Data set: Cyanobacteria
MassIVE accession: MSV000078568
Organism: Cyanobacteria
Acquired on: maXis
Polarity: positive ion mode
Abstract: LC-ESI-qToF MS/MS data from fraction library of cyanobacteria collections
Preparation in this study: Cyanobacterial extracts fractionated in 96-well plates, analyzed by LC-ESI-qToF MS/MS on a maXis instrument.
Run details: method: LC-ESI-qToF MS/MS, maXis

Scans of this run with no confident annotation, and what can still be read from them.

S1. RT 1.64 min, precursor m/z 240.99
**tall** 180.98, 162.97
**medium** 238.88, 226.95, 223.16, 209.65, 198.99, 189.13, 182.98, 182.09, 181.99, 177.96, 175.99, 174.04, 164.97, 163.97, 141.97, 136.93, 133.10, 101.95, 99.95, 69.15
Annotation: Likely inorganic or metal-containing ion. This scan alone may not settle the call.

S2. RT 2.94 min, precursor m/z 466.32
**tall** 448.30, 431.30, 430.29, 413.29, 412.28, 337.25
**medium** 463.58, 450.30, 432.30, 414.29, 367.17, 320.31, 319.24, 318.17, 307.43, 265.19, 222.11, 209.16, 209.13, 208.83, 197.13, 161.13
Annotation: Ion formula C26H44NO6+; adduct and structure open. This scan alone may not settle the call.

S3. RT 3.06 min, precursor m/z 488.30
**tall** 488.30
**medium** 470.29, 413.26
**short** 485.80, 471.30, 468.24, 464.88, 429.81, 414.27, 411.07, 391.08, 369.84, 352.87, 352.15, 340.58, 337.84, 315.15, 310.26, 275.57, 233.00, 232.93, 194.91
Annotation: Best ion formula, uncertain: C26H43NNaO6+. This scan alone may not settle the call.

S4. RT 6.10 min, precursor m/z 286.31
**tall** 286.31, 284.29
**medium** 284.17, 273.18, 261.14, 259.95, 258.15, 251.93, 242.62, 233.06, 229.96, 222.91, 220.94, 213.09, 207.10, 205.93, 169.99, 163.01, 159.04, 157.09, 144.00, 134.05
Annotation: Best ion formula, uncertain: C18H40NO+. This scan alone may not settle the call.

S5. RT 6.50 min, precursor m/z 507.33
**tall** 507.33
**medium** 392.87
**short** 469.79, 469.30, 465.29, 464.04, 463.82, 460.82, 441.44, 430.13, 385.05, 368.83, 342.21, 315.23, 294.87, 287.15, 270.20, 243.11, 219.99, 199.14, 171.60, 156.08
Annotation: Best ion formula, uncertain: C29H47O7+. This scan alone may not settle the call.

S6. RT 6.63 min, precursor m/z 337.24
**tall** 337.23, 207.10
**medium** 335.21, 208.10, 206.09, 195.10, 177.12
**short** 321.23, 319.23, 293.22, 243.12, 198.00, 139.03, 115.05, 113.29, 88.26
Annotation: Best ion formula, uncertain: C18H34NaO4+. This scan alone may not settle the call.

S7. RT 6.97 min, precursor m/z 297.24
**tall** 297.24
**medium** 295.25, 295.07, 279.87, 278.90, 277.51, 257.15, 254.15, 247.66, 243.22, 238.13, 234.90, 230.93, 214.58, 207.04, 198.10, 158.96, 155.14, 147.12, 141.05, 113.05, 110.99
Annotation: Best ion formula, uncertain: C18H33O3+. This scan alone may not settle the call.

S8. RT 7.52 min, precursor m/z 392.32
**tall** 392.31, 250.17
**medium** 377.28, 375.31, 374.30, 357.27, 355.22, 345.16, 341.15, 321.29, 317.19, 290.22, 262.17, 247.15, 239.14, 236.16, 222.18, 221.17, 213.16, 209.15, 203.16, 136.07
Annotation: Best ion formula, uncertain: C24H42NO3+. This scan alone may not settle the call.

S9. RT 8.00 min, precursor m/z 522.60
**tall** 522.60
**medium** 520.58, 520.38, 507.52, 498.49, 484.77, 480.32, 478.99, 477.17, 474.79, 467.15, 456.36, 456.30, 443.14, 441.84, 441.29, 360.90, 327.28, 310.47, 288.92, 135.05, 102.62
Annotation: Best ion formula, uncertain: C36H76N+. This scan alone may not settle the call.

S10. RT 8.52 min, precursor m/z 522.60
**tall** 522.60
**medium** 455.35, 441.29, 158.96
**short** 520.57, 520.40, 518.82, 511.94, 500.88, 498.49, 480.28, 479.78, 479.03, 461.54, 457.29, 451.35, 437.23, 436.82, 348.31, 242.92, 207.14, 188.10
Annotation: Best ion formula, uncertain: C36H76N+. This scan alone may not settle the call.

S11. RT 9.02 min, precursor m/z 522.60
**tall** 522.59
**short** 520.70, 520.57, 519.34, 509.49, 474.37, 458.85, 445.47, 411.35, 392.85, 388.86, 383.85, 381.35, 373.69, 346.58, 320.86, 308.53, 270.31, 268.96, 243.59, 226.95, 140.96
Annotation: Best ion formula, uncertain: C36H76N+. This scan alone may not settle the call.

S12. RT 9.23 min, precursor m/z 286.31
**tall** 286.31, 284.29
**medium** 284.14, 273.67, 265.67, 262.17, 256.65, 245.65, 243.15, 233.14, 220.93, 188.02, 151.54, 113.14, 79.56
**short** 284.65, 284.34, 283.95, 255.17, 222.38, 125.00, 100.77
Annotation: Best ion formula, uncertain: C18H40NO+. This scan alone may not settle the call.

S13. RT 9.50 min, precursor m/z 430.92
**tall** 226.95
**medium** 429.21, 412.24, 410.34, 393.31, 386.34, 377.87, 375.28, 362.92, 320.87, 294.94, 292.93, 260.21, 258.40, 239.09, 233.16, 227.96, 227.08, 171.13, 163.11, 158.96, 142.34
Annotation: Likely inorganic or metal-containing ion. This scan alone may not settle the call.

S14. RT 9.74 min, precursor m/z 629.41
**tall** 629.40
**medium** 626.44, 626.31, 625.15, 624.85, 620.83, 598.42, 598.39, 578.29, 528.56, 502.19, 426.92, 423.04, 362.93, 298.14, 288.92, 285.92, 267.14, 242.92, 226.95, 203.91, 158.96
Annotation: Best ion formula, uncertain: C32H62KO9+. Another ion of the same compound would help confirm this.

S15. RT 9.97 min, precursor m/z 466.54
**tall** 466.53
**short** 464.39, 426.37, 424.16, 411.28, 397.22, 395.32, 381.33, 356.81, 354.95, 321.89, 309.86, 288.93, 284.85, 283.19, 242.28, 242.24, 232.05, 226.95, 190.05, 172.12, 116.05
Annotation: Best ion formula, uncertain: C32H68N+. This scan alone may not settle the call.

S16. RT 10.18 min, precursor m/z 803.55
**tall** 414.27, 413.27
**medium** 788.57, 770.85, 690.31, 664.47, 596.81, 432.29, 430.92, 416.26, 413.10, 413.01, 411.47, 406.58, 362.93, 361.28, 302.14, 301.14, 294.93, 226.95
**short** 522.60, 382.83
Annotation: Best ion formula, uncertain: C48H76NaO8+. This scan alone may not settle the call.

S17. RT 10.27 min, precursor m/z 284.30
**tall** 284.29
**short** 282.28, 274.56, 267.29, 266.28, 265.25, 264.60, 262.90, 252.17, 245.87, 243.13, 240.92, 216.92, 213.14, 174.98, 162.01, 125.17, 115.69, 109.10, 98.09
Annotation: Best ion formula, uncertain: C18H38NO+. This scan alone may not settle the call.

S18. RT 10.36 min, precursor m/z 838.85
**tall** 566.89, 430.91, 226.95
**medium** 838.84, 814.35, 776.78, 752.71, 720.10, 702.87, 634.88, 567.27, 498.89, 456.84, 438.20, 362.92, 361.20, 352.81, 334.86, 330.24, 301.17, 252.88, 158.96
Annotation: Likely salt cluster ion: C12H8O20F6Na11+. This scan alone may not settle the call.

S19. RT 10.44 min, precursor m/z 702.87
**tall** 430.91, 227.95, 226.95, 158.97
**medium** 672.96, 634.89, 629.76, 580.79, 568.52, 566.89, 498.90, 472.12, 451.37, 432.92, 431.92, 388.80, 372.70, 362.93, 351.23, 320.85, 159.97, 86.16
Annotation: Likely salt cluster ion: C10H6O16F6Na9+. This scan alone may not settle the call.

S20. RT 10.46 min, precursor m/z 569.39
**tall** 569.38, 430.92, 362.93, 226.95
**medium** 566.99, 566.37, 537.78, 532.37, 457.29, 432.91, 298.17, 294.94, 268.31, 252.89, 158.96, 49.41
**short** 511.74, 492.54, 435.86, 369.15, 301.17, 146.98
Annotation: Ion formula C33H54NaO6+; adduct and structure open. Another ion of the same compound would help confirm this.

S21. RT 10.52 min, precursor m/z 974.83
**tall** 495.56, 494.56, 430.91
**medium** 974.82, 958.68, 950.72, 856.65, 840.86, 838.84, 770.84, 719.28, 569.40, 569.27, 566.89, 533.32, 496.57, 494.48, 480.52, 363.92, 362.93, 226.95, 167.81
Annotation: Best ion formula, uncertain: C63H108NO6+. This scan alone may not settle the call.

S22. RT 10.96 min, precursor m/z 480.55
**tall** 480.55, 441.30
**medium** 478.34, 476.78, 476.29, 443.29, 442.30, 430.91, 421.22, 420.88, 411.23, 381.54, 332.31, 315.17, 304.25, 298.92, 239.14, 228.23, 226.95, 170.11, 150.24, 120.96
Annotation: Best ion formula, uncertain: C33H70N+. This scan alone may not settle the call.
